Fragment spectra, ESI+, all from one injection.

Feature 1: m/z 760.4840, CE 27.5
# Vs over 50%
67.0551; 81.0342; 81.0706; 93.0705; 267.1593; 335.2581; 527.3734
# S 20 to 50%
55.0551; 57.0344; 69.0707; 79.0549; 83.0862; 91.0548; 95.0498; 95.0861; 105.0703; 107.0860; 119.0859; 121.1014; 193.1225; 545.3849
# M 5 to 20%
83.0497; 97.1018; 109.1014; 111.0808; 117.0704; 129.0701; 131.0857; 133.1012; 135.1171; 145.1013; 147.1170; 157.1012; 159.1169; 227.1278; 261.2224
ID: Low-mass fragments fit 159.1169 C12H15+, 157.1012 C12H13+, 147.1170 C11H15+, 145.1013 C11H13+, 135.1171 C10H15+, 133.1012 C10H13+, 131.0857 C10H11+, 129.0701 C10H9+, 121.1014 C9H13+, 119.0859 C9H11+, 117.0704 C9H9+, 111.0808 C7H11O+, 109.1014 C8H13+, 107.0860 C8H11+, 105.0703 C8H9+, 97.1018 C7H13+, 95.0861 C7H11+, 95.0498 C6H7O+, 93.0705 C7H9+, 91.0548 C7H7+, 83.0497 C5H7O+.

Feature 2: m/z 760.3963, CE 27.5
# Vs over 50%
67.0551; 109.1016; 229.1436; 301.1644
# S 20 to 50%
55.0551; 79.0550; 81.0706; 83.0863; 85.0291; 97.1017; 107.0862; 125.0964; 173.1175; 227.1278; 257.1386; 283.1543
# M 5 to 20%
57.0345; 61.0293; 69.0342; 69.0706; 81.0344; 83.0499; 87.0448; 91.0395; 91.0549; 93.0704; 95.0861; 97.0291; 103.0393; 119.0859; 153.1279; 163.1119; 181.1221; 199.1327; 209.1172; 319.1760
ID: Low-mass fragments fit 173.1175 C9H17O3+, 163.1119 C11H15O+, 153.1279 C10H17O+, 125.0964 C8H13O+, 119.0859 C9H11+, 109.1016 C8H13+, 107.0862 C8H11+, 103.0393 C4H7O3+, 97.1017 C7H13+, 97.0291 C5H5O2+, 95.0861 C7H11+, 93.0704 C7H9+, 91.0549 C7H7+, 91.0395 C3H7O3+, 85.0291 C4H5O2+.

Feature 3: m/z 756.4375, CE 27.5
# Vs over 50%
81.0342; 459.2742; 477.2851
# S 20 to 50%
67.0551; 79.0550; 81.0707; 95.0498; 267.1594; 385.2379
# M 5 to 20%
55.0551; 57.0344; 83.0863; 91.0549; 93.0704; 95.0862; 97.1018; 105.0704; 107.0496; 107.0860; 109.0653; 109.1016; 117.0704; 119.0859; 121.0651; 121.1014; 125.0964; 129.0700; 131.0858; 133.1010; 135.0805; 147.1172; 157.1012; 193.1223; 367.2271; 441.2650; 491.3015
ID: Low-mass fragments fit 157.1012 C12H13+, 147.1172 C11H15+, 135.0805 C9H11O+, 131.0858 C10H11+, 129.0700 C10H9+, 125.0964 C8H13O+, 121.1014 C9H13+, 121.0651 C8H9O+, 119.0859 C9H11+, 117.0704 C9H9+, 109.1016 C8H13+, 109.0653 C7H9O+, 107.0860 C8H11+, 107.0496 C7H7O+, 105.0704 C8H9+, 97.1018 C7H13+, 95.0862 C7H11+, 95.0498 C6H7O+, 93.0704 C7H9+, 91.0549 C7H7+.

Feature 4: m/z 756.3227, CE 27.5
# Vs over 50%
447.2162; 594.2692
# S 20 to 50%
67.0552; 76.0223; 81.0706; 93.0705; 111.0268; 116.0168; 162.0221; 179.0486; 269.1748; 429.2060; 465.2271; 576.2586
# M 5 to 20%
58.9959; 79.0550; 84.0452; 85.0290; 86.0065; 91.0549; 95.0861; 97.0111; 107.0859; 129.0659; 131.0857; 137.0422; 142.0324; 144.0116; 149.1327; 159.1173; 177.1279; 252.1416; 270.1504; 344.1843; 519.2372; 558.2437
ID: Low-mass fragments fit 159.1173 C12H15+, 149.1327 C11H17+, 131.0857 C10H11+, 129.0659 C5H9N2O2+, 107.0859 C8H11+, 95.0861 C7H11+, 93.0705 C7H9+, 91.0549 C7H7+, 85.0290 C4H5O2+.

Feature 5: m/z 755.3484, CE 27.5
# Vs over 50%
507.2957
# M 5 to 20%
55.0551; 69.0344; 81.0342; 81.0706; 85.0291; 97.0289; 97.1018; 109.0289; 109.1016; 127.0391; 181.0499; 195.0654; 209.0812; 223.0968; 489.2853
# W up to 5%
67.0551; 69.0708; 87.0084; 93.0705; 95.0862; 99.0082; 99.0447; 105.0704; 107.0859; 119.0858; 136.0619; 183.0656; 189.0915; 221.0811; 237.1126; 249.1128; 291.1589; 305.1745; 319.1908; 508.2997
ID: Tentative composition C37H55O16+.
Assigned peaks: 507.2957: C28H43O8+; 489.2853: C28H41O7+; 249.1128: C14H17O4+; 237.1126: C13H17O4+; 223.0968: C12H15O4+; 209.0812: C11H13O4+; 195.0654: C10H11O4+; 181.0499: C9H9O4+; 127.0391: C6H7O3+; 109.1016: C8H13+; 109.0289: C6H5O2+; 97.1018: C7H13+; 97.0289: C5H5O2+; 95.0862: C7H11+; 93.0705: C7H9+; 85.0291: C4H5O2+; 81.0706: C6H9+; 81.0342: C5H5O+; 69.0708: C5H9+; 69.0344: C4H5O+; 67.0551: C5H7+; 55.0551: C4H7+

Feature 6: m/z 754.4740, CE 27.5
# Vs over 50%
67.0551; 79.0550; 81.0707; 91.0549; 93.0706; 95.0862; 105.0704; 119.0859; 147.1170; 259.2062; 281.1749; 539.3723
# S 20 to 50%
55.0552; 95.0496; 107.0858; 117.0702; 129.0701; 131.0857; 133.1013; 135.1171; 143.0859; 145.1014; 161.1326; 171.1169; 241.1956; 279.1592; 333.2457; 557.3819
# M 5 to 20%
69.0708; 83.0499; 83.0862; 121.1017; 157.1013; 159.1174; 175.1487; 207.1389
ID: Low-mass fragments fit 171.1169 C13H15+, 161.1326 C12H17+, 159.1174 C12H15+, 157.1013 C12H13+, 147.1170 C11H15+, 145.1014 C11H13+, 143.0859 C11H11+, 135.1171 C10H15+, 133.1013 C10H13+, 131.0857 C10H11+, 129.0701 C10H9+, 121.1017 C9H13+, 119.0859 C9H11+, 117.0702 C9H9+, 107.0858 C8H11+, 105.0704 C8H9+, 95.0862 C7H11+, 95.0496 C6H7O+, 93.0706 C7H9+, 91.0549 C7H7+, 83.0862 C6H11+.

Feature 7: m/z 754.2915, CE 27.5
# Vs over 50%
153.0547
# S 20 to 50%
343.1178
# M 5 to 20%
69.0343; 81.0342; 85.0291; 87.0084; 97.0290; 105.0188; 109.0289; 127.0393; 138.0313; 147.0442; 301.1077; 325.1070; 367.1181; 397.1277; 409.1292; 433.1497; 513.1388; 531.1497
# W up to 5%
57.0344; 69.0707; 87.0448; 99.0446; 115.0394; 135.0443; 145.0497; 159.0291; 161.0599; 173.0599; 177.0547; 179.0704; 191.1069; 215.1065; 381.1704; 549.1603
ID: Low-mass fragments fit 153.0547 C8H9O3+, 127.0393 C6H7O3+, 109.0289 C6H5O2+, 105.0188 C3H5O4+, 97.0290 C5H5O2+, 87.0084 C3H3O3+, 85.0291 C4H5O2+.

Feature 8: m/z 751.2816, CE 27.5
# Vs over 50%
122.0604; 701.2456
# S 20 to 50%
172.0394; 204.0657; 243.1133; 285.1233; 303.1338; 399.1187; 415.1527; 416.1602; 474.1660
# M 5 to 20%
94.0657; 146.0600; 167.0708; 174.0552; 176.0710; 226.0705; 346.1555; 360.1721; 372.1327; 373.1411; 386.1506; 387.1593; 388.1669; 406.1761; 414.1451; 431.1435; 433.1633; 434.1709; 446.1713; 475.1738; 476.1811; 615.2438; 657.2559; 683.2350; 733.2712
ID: Low-mass fragments fit 167.0708 C9H11O3+, 146.0600 C9H8NO+, 122.0604 C7H8NO+, 94.0657 C6H8N+.

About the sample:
Source given for the study: Pterocarpus macrocarpus
Instrument: Q Exactive
Data set: Reference metabolome of Pterocarpus macrocarpus, several tissues, redundant spectra removed
